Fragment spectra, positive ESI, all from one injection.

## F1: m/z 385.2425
[87.0445,57] = C4H7O2+
[89.0601,771] = C4H9O2+
[90.0634,43]
[103.0756,999] = C5H11O2+
[104.0790,72]
[107.0706,31]
[123.0917,69]
[133.0858,415] = C6H13O3+
[147.1014,210] = C7H15O3+
[149.0708,55]
[155.0700,79]
[173.0808,34]
[177.1119,77] = C8H17O4+
[209.1381,138] = C9H21O5+
Annotation: Tentatively COCCOCCOCCOCCOCCOCCOCCOCCO (C17H36O9, [M+H]+). (p = 0.52). Observed at 3.9 min.
Ranked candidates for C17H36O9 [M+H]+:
COCCOCCOCCOCCOCCOCCOCCOCCO: 0.52
something else: 0.48

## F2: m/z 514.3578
[87.0445,61] = C4H7O2+
[89.0601,153] = C4H9O2+
[103.0756,999] = C5H11O2+
[104.0791,49]
[107.0706,78] = C4H11O3+
[111.0443,80] = C6H7O2+
[114.0915,70] = C6H12NO+
[117.0910,56] = C6H13O2+
[123.0917,45]
[129.0912,33]
[133.0860,75] = C6H13O3+
[147.1014,328] = C7H15O3+
[149.0709,36]
[155.0701,202]
[158.1172,90] = C8H16NO2+
[173.0807,156] = C8H13O4+
[217.1067,263] = C10H17O5+
[218.1094,35]
[219.0760,326]
[220.0799,53]
[261.1329,75] = C12H21O6+
[281.1125,108]
[497.2125,72]
[498.2160,36]
[514.3579,551] = C24H52NO10+ (precursor)
Annotation: Best ion formula, uncertain: C24H52NO10+. Another ion of the same compound would help confirm this. (p = 0.72). Observed at 3.8 min.

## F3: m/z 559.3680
[87.0445,99] = C4H7O2+
[87.0809,196] = C5H11O+
[89.0601,860] = C4H9O2+
[103.0757,999] = C5H11O2+
[104.0791,44]
[107.0704,42] = C4H11O3+
[117.0912,107] = C6H13O2+
[131.1066,228] = C7H15O2+
[133.0859,245] = C6H13O3+
[147.1014,236] = C7H15O3+
[155.0697,36]
[175.1324,52] = C9H19O3+
[177.1117,72] = C8H17O4+
[193.0969,87]
Annotation: Best ion formula, uncertain: C26H55O12+. (p = 0.60). Observed at 3.8 min.
Ranked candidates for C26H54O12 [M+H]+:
COCCOCCOCCOCCOCCOCCOCCOCCOCCOCCOCCOC(C)C: 0.24
CCCOCCOCCOCCOCCOCCOCCOCCOCCOCCOCCOCCOC: 0.16
something else: 0.60

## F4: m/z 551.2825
[111.0443,5] = C6H7O2+
[273.0966,14] = C12H17O7+
[551.2820,999] = C24H48KO11+ (precursor)
Annotation: Likely formula C24H48O11 ([M+K]+, ion C24H48KO11+). Another ion of the same compound would help confirm this. (p = 0.84). Observed at 3.9 min.

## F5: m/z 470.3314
[87.0446,49] = C4H7O2+
[89.0602,106] = C4H9O2+
[103.0757,999] = C5H11O2+
[104.0790,40]
[117.0911,48] = C6H13O2+
[133.0860,57] = C6H13O3+
[147.1014,373] = C7H15O3+
[149.0707,32]
[155.0700,42]
[217.1065,42] = C10H17O5+
[276.0694,45]
[470.3318,668] = C22H48NO9+ (precursor)
Annotation: Best ion formula, uncertain: C22H48NO9+. Another ion of the same compound would help confirm this. (p = 0.75). Observed at 3.7 min.

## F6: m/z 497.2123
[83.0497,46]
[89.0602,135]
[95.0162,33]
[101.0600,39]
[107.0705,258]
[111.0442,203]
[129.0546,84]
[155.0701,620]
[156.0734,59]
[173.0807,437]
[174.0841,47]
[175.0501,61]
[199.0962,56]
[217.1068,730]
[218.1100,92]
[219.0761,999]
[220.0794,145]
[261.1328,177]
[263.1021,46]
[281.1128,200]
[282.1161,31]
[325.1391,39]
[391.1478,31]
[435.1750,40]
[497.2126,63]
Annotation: Probably not a sample metabolite as such: magnesium adduct ion, MgC17H37N4O9S+. (p = 0.82). Observed at 3.8 min.

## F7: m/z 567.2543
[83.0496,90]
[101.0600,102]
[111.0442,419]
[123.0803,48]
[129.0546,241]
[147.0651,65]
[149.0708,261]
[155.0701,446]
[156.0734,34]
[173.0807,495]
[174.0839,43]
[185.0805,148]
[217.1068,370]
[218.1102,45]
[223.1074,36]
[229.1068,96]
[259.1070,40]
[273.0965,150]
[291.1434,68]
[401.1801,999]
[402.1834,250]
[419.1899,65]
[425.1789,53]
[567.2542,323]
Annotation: By mass alone: 101.0600 C5H9O2+, 83.0496 C5H7O+. Candidate ion formulas, none certain: C27H39N2O11+ 0.41. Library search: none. Observed at 3.8 min.

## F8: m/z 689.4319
[85.0653,273] = C5H9O+
[87.0445,575] = C4H7O2+
[89.0602,344] = C4H9O2+
[103.0757,999] = C5H11O2+
[104.0791,50]
[117.0912,141] = C6H13O2+
[129.0910,271] = C7H13O2+
[133.0859,173] = C6H13O3+
[147.1015,245] = C7H15O3+
[155.0722,69]
[173.1172,82] = C9H17O3+
[177.1146,38]
[217.1073,40] = C10H17O5+
Annotation: Best ion formula, uncertain: C32H65O15+. (p = 0.86). Observed at 3.7 min.

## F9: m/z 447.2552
[87.0445,13] = C4H7O2+
[89.0602,128] = C4H9O2+
[103.0757,270] = C5H11O2+
[104.0791,24]
[107.0716,11]
[111.0439,21] = C6H7O2+
[114.0916,13]
[123.0918,33]
[133.0860,85] = C6H13O3+
[141.0523,16] = C5H10NaO3+
[147.1015,80] = C7H15O3+
[148.1068,11]
[149.0708,41]
[155.0698,37]
[169.0862,13] = C9H13O3+
[173.0831,15]
[177.1119,25] = C8H17O4+
[185.0784,24] = C7H14NaO4+
[193.0998,17]
[257.1367,13] = C11H22NaO5+
[305.1466,52]
[345.1887,12] = C15H30NaO7+
[349.1368,71]
[363.1989,20] = C15H32NaO8+
[389.2142,16] = C17H34NaO8+
[407.2252,39] = C17H36NaO9+
[429.2676,15]
[447.2560,999] = C20H40NaO9+ (precursor)
Annotation: Likely formula C20H40O9 ([M+Na]+, ion C20H40NaO9+). (p = 0.77). Observed at 3.8 min.

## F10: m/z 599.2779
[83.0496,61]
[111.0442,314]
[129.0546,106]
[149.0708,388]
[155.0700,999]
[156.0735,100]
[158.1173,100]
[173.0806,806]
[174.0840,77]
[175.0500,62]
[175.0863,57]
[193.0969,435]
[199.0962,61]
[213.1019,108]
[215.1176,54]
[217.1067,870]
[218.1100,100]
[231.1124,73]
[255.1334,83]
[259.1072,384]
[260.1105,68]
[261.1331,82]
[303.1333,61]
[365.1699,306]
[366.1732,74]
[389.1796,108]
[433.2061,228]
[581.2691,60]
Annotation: By mass alone: 83.0496 C5H7O+. Candidate ion formulas, none certain: C32H43N2O7S+ 0.38; C35H39N2O7+ 0.19. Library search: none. Observed at 3.8 min.

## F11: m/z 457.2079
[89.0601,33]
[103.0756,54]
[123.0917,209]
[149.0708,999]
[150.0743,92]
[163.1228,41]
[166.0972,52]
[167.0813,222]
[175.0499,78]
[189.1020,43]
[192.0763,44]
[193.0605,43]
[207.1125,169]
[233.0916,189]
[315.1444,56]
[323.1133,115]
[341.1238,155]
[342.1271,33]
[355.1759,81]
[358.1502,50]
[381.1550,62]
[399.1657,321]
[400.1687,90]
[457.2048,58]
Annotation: By mass alone: 166.0972 C8H12N3O+, 123.0917 C7H11N2+, 103.0756 C5H11O2+. Candidate ion formulas, none certain: C23H29N4O6+ 0.35. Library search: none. Observed at 3.8 min.

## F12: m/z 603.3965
[87.0445,74] = C4H7O2+
[87.0809,227] = C5H11O+
[89.0601,700] = C4H9O2+
[90.0634,30]
[103.0756,999] = C5H11O2+
[104.0790,55]
[117.0912,132] = C6H13O2+
[131.1066,266] = C7H15O2+
[133.0859,158] = C6H13O3+
[147.1014,286] = C7H15O3+
[175.1326,67] = C9H19O3+
[177.1119,47] = C8H17O4+
[195.0503,35]
Annotation: Best ion formula, uncertain: C28H59O13+. (p = 0.79). Observed at 3.8 min.

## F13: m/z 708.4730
[87.0444,67] = C4H7O2+
[87.0809,258] = C5H11O+
[89.0601,787] = C4H9O2+
[103.0756,999] = C5H11O2+
[104.0788,61]
[107.0704,33]
[117.0910,151] = C6H13O2+
[131.1065,366] = C7H15O2+
[133.0857,167] = C6H13O3+
[147.1013,337] = C7H15O3+
[148.1046,31]
[161.1168,34]
[175.1325,144] = C9H19O3+
[177.1119,58] = C8H17O4+
[405.1620,32]
[473.1984,55]
[475.2035,31]
[543.2396,51]
[561.2503,184]
[562.2564,38]
[621.2618,34]
[708.4719,176] = C32H70NO15+ (precursor)
Annotation: Likely formula C32H66O15 ([M+NH4]+, ion C32H70NO15+). (p = 0.73). Observed at 3.9 min.

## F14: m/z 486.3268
[87.0445,37]
[89.0602,74] = C4H9O2+
[103.0757,999] = C5H11O2+
[104.0790,57]
[117.0912,46] = C6H13O2+
[133.0860,43] = C6H13O3+
[147.1014,259] = C7H15O3+
[486.3266,114] = C22H48NO10+ (precursor)
Annotation: Tentatively C=CCOCCOCCOCCOCCOCCOCCOCCOCCOCCOC (C22H44O10, [M+NH4]+). (p = 0.59). Observed at 3.8 min.
Ranked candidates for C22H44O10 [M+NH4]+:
C=CCOCCOCCOCCOCCOCCOCCOCCOCCOCCOC: 0.59
something else: 0.41

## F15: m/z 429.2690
[87.0446,64] = C4H7O2+
[89.0602,935] = C4H9O2+
[90.0635,47]
[103.0757,999] = C5H11O2+ (piece *CCOCCOC)
[104.0790,66]
[133.0859,502] = C6H13O3+
[134.0892,40]
[147.1015,255] = C7H15O3+ (piece *CCOCCOCCOC)
[177.1120,102] = C8H17O4+
Annotation: [M+H]+ of C19H40O10, probably nonaethylene glycol monomethyl ether, COCCOCCOCCOCCOCCOCCOCCOCCOCCO. Likely class: Organooxygen compounds. (p = 0.76). Observed at 3.8 min.
Ranked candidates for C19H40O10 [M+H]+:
nonaethylene glycol monomethyl ether, COCCOCCOCCOCCOCCOCCOCCOCCOCCO: 0.76
something else: 0.24

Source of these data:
Organism: Homo sapiens
Acquired on: Q Exactive
Preparation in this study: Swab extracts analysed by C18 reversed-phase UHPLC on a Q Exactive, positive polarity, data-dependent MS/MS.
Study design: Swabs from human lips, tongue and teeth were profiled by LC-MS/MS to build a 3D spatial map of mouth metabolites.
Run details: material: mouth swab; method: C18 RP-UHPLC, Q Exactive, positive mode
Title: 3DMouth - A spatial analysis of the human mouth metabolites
